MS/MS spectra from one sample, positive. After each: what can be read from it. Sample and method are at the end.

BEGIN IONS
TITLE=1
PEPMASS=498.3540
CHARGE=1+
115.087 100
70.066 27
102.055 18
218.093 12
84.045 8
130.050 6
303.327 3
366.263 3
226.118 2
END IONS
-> Best ion formula, uncertain: C26H48N3O6+. Estimated probability 0.82. It comes off at 4.7 min.
Peaks: 218.093 C11H12N3O2+; 130.050 C5H8NO3+; 115.087 C5H11N2O+; 102.055 C4H8NO2+; 84.045 C4H6NO+; 70.066 C4H8N+

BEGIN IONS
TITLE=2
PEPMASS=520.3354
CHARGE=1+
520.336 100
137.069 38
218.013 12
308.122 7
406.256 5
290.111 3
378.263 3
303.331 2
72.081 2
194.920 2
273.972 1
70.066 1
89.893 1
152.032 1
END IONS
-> Likely formula C26H47N3O6 ([M+Na]+, ion C26H47N3NaO6+). Estimated probability 0.72. It comes off at 5.5 min.
Peaks: 520.336 C26H47N3NaO6+ (precursor); 406.256 C21H37NNaO5+ loss of C5H10N2O; 308.122 C12H19N3NaO5+; 290.111 C12H17N3NaO4+; 137.069 C5H10N2NaO+; 72.081 C4H10N+

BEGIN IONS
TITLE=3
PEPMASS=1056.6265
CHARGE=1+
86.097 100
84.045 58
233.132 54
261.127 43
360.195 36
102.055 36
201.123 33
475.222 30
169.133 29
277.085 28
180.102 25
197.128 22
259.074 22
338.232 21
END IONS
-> Low-mass fragments fit 102.055 C4H8NO2+, 86.097 C5H12N+, 84.045 C4H6NO+. It comes off at 5.9 min.

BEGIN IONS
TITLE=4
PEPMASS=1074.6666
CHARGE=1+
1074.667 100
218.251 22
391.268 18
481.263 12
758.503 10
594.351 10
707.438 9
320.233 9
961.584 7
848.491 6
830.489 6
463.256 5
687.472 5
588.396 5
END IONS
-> Best ion formula, uncertain: C53H93N7NaO14+. This ion alone may not settle the call. Estimated probability 0.85. It comes off at 5.9 min.
Peaks: 1074.667 C53H93N7NaO14+ (precursor); 320.233 C18H30N3O2+

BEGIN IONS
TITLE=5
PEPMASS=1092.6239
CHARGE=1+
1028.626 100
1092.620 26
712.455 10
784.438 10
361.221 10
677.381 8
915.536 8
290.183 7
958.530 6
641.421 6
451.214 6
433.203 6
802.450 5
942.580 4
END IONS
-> Best ion formula, uncertain: C52H91N7NaO14S+. This ion alone may not settle the call. Estimated probability 0.56. It comes off at 6.0 min.
Peaks: 1092.620 C52H91N7NaO14S+ (precursor); 290.183 C11H24N5O4+

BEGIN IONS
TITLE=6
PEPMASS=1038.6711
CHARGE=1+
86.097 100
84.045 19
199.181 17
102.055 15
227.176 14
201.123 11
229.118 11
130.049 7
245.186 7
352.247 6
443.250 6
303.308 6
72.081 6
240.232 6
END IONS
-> Likely formula C52H91N7O14 ([M+H]+, ion C52H92N7O14+). Estimated probability 0.78. It comes off at 6.1 min.
Candidates for C52H91N7O14 [M+H]+, with the chance of each: CC(C)CC1NC(=O)C(CCC(=O)O)NC(=O)CC(CCCCCCCCCC(C)O)OC(=O)C(CC(C)C)NC(=O)C(CC(C)C)NC(=O)C(CC(=O)O)NC(=O)C(C(C)C)NC(=O)C(CC(C)C)NC1=O (in silico) (0.07); CCC(O)CCCCCCCCC1CC(=O)NC(CCC(=O)O)C(=O)NC(CC(C)C)C(=O)NC(CC(C)C)C(=O)NC(C(C)C)C(=O)NC(CC(=O)O)C(=O)NC(CC(C)C)C(=O)NC(CC(C)C)C(=O)O1 (in silico) (0.03); not listed (0.90)
Peaks: 352.247 C16H30N7O2+; 245.186 C12H25N2O3+; 240.232 C15H30NO+; 229.118 C10H17N2O4+; 227.176 C12H23N2O2+; 201.123 C9H17N2O3+; 199.181 C11H23N2O+; 130.049 C5H8NO3+; 102.055 C4H8NO2+; 86.097 C5H12N+; 84.045 C4H6NO+; 72.081 C4H10N+

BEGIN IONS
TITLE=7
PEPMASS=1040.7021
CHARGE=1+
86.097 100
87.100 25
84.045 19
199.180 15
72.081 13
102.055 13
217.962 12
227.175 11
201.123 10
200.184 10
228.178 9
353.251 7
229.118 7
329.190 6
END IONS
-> [M+NH4]+ of C52H91N7O13: Surfactin B, CC(C)CCCCCCCCC1CC(=O)NC(CCC(=O)O)C(=O)NC(CC(C)C)C(=O)NC(CC(C)C)C(=O)NC(C(C)C)C(=O)NC(CC(=O)O)C(=O)NC(CC(C)C)C(=O)NC(CC(C)C)C(=O)O1, or an isomer much like it. Likely class: Peptidomimetics. What was isolated is the M+1 isotope of that ion. Estimated probability 0.92. It comes off at 6.3 min.

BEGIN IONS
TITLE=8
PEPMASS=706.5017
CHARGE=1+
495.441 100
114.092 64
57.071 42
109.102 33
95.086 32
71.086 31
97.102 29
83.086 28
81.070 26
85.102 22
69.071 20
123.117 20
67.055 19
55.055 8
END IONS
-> Candidate ion formulas, none certain: C37H73NO9P+, score 0.81. Top candidate: [M+H]+ of C37H72NO9P. Under C37H73NO9P+: main product ions: 495.441 C31H59O4+, 123.117 C9H15+, 114.092 C6H12NO+, 109.102 C8H13+, 97.102 C7H13+, 95.086 C7H11+, 85.102 C6H13+, 83.086 C6H11+, 81.070 C6H9+, 71.086 C5H11+, 69.071 C5H9+, 67.055 C5H7+, 57.071 C4H9+, 55.055 C4H7+. It comes off at 6.7 min.

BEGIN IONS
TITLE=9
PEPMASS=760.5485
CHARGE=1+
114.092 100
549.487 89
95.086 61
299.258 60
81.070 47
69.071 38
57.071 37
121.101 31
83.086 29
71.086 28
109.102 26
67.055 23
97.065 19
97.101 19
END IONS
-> Best ion formula, uncertain: C41H79NO9P+. Likely class: Glycerophospholipids. Estimated probability 0.77. It comes off at 7.3 min.
Peaks: 549.487 C35H65O4+; 299.258 C18H35O3+; 121.101 C9H13+; 109.102 C8H13+; 97.101 C7H13+; 97.065 C6H9O+; 95.086 C7H11+; 83.086 C6H11+; 81.070 C6H9+; 71.086 C5H11+; 69.071 C5H9+; 67.055 C5H7+; 57.071 C4H9+

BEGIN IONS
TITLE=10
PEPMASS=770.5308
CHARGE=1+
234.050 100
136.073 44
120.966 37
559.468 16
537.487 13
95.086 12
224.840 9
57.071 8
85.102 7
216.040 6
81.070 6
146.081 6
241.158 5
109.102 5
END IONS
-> Low-mass fragments fit 146.081 C6H12NO3+, 95.086 C7H11+, 85.102 C6H13+, 81.070 C6H9+, 57.071 C4H9+. It comes off at 7.4 min.

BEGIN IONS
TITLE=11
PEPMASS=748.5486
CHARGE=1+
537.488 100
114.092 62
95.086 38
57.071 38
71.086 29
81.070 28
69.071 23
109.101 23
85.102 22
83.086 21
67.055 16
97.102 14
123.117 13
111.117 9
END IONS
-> Best ion formula, uncertain: C40H79NO9P+. Estimated probability 0.53. It comes off at 7.4 min.
Peaks: 537.488 C34H65O4+; 123.117 C9H15+; 114.092 C6H12NO+; 111.117 C8H15+; 109.101 C8H13+; 97.102 C7H13+; 95.086 C7H11+; 85.102 C6H13+; 83.086 C6H11+; 81.070 C6H9+; 71.086 C5H11+; 69.071 C5H9+; 67.055 C5H7+; 57.071 C4H9+

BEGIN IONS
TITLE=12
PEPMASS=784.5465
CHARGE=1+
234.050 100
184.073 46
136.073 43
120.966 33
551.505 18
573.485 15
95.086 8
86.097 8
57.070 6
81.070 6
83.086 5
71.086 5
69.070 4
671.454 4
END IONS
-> [M+Na]+ of C41H80NO9P; a weak lead is CCCCCCCCCCCCCCC(=O)OCC(COP(=O)(O)OCCNC(=O)CCCCC)OC(=O)CCCCCCCCCCCCCC or something close to it. Likely class: Glycerophospholipids. This ion alone may not settle the call. Estimated probability 0.52. It comes off at 7.8 min.
Peaks: 573.485 C35H66NaO4+; 551.505 C35H67O4+; 234.050 C6H14NNaO5P+; 136.073 C6H11NNaO+; 95.086 C7H11+; 86.097 C5H12N+; 83.086 C6H11+; 81.070 C6H9+; 71.086 C5H11+; 69.070 C5H9+; 57.070 C4H9+

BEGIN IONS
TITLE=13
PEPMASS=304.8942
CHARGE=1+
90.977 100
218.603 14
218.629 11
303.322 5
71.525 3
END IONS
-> Likely inorganic or metal-containing ion. A better scan would help confirm this. Estimated probability 0.75. It comes off at 8.2 min.

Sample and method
Listed for the study as a whole: Botrytis cinerea, Bacillus subtilis
Acquired on: Q Exactive HF
Run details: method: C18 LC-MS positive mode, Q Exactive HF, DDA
Study: Botrytis-Bacillus - Interaction
Keywords: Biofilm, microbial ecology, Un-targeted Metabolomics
